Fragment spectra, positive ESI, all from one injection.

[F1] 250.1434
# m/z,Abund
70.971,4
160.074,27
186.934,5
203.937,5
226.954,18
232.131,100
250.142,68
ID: No formula scored well. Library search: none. RT 1346 s.

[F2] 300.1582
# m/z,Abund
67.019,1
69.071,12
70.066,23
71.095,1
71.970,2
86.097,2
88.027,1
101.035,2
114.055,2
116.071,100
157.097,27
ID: Fragments with one fitting formula: 116.071 C5H10NO2+, 70.066 C4H8N+, 69.071 C5H9+. No formula scored well. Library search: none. RT 1338 s.

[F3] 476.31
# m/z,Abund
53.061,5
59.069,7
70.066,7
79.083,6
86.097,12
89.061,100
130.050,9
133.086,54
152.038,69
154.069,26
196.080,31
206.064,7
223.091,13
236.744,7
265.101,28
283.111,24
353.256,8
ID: Fragments with one fitting formula: 89.061 C4H9O2+, 86.097 C5H12N+, 70.066 C4H8N+. No formula scored well. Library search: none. RT 1335 s.

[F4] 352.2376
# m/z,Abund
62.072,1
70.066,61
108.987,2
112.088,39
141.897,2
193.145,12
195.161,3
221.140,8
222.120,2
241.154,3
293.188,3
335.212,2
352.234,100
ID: Fragments with one fitting formula: 70.066 C4H8N+. No formula scored well. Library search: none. RT 1338 s.

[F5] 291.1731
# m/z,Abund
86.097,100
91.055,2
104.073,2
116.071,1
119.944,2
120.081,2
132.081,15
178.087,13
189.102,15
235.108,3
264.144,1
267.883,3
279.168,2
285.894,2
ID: Fragments with one fitting formula: 86.097 C5H12N+. No formula scored well. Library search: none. RT 1342 s.

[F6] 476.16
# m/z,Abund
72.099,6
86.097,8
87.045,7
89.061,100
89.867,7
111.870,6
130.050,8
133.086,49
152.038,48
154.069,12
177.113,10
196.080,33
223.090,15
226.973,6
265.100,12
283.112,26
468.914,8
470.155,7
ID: Fragments with one fitting formula: 89.061 C4H9O2+, 87.045 C4H7O2+, 86.097 C5H12N+. No formula scored well. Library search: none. RT 1334 s.

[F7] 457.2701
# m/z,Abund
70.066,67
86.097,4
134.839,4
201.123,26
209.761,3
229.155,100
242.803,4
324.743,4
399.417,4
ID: Fragments with one fitting formula: 70.066 C4H8N+. No formula scored well. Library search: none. RT 1345 s.

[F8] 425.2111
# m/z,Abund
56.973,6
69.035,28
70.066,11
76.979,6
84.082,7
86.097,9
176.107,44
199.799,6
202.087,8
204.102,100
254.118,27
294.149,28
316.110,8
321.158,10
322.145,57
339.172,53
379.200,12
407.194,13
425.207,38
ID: Fragments with one fitting formula: 86.097 C5H12N+, 84.082 C5H10N+, 70.066 C4H8N+. No formula scored well. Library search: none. RT 1349 s.

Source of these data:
Organism or sample type: Streptomyces coelicolor
Acquired on: Diones UltiMate 3000
Study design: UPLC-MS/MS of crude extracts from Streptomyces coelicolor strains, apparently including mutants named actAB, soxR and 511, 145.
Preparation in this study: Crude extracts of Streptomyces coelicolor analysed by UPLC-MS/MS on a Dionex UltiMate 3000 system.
Dataset: Streptomyces data August 2019
